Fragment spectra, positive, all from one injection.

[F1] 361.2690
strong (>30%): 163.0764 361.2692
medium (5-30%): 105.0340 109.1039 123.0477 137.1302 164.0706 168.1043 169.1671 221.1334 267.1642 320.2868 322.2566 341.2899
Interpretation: No formula scored well. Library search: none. tR 7.6 min.

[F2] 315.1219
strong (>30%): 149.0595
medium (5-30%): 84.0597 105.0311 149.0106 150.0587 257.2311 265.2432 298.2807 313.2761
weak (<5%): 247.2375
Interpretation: Tentatively Diethylene glycol dibenzoate, O=C(OCCOCCOC(=O)c1ccccc1)c1ccccc1 or a related isomer (C18H18O5, [M+H]+). tR 7.6 min.
Fragment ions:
  149.0595 C9H9O2+ loss of C9H10O3
Chance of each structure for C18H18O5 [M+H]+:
  Diethylene glycol dibenzoate, O=C(OCCOCCOC(=O)c1ccccc1)c1ccccc1: 0.43
  other: 0.57

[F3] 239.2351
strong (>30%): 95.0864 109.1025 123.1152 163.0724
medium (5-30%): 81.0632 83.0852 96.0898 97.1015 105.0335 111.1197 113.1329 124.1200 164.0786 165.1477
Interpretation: C16H31O+; most likely C16H30O as [M+H]+. No structure assigned. This scan alone may not settle the call. tR 7.6 min.
Fragment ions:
  123.1152 C9H15+ loss of C7H16O
  113.1329 C8H17+ loss of C8H14O
  109.1025 C8H13+ loss of C8H18O
  97.1015 C7H13+ loss of C9H18O
  95.0864 C7H11+ loss of C9H20O
  83.0852 C6H11+ loss of C10H20O

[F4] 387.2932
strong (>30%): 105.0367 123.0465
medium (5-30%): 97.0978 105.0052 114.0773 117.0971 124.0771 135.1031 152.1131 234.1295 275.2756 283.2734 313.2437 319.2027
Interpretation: Formula candidates: C22H43O3S+, score 0.11. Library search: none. tR 7.7 min.

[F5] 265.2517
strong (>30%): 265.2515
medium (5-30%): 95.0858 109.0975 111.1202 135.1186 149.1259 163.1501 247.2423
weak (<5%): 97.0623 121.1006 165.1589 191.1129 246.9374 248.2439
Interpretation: Likely the lipid FA 18:1 (C18H34O2, [M+H-H2O]+). tR 7.7 min.

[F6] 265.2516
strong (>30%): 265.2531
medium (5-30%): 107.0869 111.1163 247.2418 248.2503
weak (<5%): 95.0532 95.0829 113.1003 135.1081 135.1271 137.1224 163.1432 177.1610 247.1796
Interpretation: Ion formula C18H33O+; adduct and structure open. tR 7.7 min.

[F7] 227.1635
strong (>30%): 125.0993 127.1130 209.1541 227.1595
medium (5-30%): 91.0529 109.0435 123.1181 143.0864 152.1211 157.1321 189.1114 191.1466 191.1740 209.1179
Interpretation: Precursor loses H2O to 209.1541. By mass alone: 123.1181 C9H15+. No formula scored well. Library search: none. tR 7.7 min.

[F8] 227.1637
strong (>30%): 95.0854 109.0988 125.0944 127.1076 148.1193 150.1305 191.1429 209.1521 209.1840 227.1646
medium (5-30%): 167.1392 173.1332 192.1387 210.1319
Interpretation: C13H23O3+; most likely C13H22O3 as [M+H]+. No structure assigned. tR 7.7 min.

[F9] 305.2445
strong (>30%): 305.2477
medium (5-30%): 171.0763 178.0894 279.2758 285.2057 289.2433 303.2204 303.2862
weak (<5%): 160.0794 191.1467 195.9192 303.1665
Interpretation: Ion formula C18H34NaO2+; adduct and structure open. This ion alone may not settle the call. tR 7.7 min.

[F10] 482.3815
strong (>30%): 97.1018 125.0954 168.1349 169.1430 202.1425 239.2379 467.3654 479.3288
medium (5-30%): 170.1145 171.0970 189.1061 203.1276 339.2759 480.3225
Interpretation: By mass alone: 97.1018 C7H13+. No formula scored well. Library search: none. tR 7.7 min.

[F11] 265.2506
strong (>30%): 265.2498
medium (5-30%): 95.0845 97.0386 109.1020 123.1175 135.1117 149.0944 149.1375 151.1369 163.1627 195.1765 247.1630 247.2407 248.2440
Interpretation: Best ion formula, uncertain: C18H33O+. tR 7.8 min.

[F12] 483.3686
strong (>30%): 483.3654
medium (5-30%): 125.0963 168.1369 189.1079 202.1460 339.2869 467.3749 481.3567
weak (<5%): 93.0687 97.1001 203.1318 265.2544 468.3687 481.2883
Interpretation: Best ion formula, uncertain: C28H51O6+. This ion alone may not settle the call. tR 7.8 min.

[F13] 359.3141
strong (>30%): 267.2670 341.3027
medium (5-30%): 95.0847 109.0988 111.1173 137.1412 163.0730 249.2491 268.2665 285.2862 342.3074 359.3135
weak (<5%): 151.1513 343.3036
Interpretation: Best ion formula, uncertain: C21H43O4+. This scan alone may not settle the call. tR 7.8 min.
Fragment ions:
  359.3135 C21H43O4+ (precursor)
  341.3027 C21H41O3+ loss of H2O
  267.2670 C18H35O+ loss of C3H8O3
  111.1173 C8H15+
  95.0847 C7H11+

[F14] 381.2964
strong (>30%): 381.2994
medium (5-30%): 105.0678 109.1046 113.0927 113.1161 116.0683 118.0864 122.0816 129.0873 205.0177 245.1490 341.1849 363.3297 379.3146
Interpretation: Ion formula C21H42NaO4+; adduct and structure open. This ion alone may not settle the call. tR 7.8 min.

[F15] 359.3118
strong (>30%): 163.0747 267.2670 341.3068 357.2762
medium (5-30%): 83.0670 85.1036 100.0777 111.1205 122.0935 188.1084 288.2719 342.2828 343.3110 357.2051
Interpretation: Best ion formula, uncertain: C21H43O4+. This scan alone may not settle the call. tR 7.8 min.

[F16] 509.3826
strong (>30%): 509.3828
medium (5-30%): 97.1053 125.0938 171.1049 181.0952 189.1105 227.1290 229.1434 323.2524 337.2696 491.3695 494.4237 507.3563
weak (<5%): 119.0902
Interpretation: Best ion formula, uncertain: C30H53O6+. This scan alone may not settle the call. tR 7.9 min.

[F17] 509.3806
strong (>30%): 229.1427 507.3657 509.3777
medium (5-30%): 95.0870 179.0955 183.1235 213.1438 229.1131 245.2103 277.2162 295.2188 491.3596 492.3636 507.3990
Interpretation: Best ion formula, uncertain: C30H53O6+. This scan alone may not settle the call. tR 7.9 min.

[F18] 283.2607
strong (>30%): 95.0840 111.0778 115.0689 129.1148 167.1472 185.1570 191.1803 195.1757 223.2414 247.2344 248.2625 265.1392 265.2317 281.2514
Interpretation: Best ion formula, uncertain: C18H35O2+. This scan alone may not settle the call. Some main peaks are unassigned, so the spectrum may be mixed. tR 7.9 min.

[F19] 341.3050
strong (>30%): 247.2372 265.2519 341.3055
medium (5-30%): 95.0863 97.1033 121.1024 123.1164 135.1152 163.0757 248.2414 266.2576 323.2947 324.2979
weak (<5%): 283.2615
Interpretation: C21H41O3+; most likely C21H40O3 as [M+H]+. No structure assigned. tR 8.0 min.
Fragment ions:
  341.3055 C21H41O3+ (precursor)
  323.2947 C21H39O2+ loss of H2O
  283.2615 C18H35O2+ loss of C3H6O
  265.2519 C18H33O+ loss of C3H8O2
  135.1152 C10H15+
  123.1164 C9H15+
  121.1024 C9H13+
  95.0863 C7H11+

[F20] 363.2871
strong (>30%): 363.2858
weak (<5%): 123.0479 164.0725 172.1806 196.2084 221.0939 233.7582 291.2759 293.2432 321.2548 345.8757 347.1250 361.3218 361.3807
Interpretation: Ion formula C21H40NaO3+; adduct and structure open. This ion alone may not settle the call. tR 8.0 min.

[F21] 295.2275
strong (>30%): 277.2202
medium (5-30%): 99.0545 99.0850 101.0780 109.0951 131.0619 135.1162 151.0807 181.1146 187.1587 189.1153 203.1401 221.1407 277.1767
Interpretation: Best ion formula, uncertain: C18H31O3+. This scan alone may not settle the call. Some main peaks are unassigned, so the spectrum may be mixed. tR 8.0 min.

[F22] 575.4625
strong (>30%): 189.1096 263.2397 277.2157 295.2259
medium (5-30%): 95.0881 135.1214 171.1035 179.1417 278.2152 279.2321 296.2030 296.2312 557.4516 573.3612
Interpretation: Best ion formula, uncertain: C36H63O5+. tR 8.1 min.
Fragment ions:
  557.4516 C36H61O4+ loss of H2O
  295.2259 C18H31O3+
  279.2321 C18H31O2+
  277.2157 C18H29O2+
  263.2397 C18H31O+
  179.1417 C12H19O+
  171.1035 C9H15O3+

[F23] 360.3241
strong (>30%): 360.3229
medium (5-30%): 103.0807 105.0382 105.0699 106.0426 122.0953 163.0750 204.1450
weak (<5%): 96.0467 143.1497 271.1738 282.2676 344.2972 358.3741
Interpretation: Ion formula C24H42NO+; adduct and structure open. This scan alone may not settle the call. tR 8.1 min.

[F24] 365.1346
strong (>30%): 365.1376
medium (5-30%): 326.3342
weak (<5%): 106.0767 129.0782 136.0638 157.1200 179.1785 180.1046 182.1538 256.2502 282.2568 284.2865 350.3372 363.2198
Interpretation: Ion formula C20H22NaO5+; adduct and structure open. This ion alone may not settle the call. tR 8.2 min.

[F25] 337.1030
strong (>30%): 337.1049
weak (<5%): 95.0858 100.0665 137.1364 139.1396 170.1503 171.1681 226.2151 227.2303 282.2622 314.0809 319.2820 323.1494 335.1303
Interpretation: Best ion formula, uncertain: C18H18NaO5+. This ion alone may not settle the call. tR 8.2 min.

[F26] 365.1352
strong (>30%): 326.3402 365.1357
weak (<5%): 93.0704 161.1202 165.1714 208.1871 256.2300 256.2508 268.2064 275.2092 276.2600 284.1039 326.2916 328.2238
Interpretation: Ion formula C20H22NaO5+; adduct and structure open. This ion alone may not settle the call. tR 8.2 min.

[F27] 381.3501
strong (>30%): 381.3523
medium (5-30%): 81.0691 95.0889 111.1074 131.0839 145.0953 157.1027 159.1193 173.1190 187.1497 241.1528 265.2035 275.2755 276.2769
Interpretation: Best ion formula, uncertain: C28H45+. This scan alone may not settle the call. tR 8.2 min.

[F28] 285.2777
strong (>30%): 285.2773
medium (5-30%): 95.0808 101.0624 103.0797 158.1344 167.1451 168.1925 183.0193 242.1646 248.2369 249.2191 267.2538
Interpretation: Best ion formula, uncertain: C18H37O2+. This scan alone may not settle the call. Some main peaks are unassigned, so the spectrum may be mixed. tR 8.2 min.

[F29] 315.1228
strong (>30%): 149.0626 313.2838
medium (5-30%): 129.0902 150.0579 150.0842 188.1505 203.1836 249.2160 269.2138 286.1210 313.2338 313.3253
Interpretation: Best ion formula, uncertain: C18H19O5+. This scan alone may not settle the call. Some main peaks are unassigned, so the spectrum may be mixed. tR 8.2 min.

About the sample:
Source given for the study: environmental samples
Instrument: maXis
Study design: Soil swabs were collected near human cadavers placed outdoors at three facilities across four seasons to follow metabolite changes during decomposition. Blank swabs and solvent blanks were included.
This injection: material: soil swab near human cadaver; method: reverse phase C18, positive ESI, maXis II; treatment: cadaver decomposition; setting: semi-arid steppe facility
Title: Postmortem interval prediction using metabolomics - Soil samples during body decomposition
